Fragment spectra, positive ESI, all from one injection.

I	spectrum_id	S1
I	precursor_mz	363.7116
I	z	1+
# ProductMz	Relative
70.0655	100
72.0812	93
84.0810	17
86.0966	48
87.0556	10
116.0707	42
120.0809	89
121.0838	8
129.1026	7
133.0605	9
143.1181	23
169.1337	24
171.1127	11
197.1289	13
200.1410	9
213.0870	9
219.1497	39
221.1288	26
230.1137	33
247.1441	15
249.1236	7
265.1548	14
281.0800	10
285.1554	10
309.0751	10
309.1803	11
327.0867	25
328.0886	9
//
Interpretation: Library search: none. Formula: undetermined. Fragments with one fitting formula: 129.1026 C6H13N2O+, 120.0809 C8H10N+, 116.0707 C5H10NO2+, 87.0556 C3H7N2O+, 86.0966 C5H12N+, 84.0810 C5H10N+, 72.0812 C4H10N+, 70.0655 C4H8N+. Retention 2.2 min.

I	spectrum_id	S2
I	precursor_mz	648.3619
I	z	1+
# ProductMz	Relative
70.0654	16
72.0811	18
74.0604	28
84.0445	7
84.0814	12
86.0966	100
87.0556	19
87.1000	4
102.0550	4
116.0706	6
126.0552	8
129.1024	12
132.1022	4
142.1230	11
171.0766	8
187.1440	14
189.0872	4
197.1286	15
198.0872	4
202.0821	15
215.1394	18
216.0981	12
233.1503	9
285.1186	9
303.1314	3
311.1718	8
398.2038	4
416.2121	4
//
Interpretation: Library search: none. Formula: undetermined. Fragments with one fitting formula: 171.0766 C7H11N2O3+, 116.0706 C5H10NO2+, 87.0556 C3H7N2O+, 86.0966 C5H12N+, 84.0814 C5H10N+, 84.0445 C4H6NO+, 74.0604 C3H8NO+, 72.0811 C4H10N+, 70.0654 C4H8N+. Retention 1.9 min.

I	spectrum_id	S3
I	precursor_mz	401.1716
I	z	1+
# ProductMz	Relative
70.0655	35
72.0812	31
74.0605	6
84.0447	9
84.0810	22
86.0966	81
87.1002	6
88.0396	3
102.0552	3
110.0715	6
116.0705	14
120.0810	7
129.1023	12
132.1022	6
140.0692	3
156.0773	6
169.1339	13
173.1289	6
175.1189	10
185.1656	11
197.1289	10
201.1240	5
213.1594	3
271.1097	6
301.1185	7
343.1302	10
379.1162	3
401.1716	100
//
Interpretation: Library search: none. Formula: undetermined. Fragments with one fitting formula: 120.0810 C8H10N+, 116.0705 C5H10NO2+, 86.0966 C5H12N+, 84.0810 C5H10N+, 84.0447 C4H6NO+, 74.0605 C3H8NO+, 72.0812 C4H10N+, 70.0655 C4H8N+. Retention 2.4 min.

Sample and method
Organism or sample type: Mus musculus
Instrument: Q Exactive
Study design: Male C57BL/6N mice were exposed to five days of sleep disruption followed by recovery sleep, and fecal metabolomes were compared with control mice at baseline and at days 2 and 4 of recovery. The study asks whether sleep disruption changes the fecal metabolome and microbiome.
Material: feces
Method: C18 UHPLC, Q Exactive, positive mode
Strain: C57BL/6N
Dataset: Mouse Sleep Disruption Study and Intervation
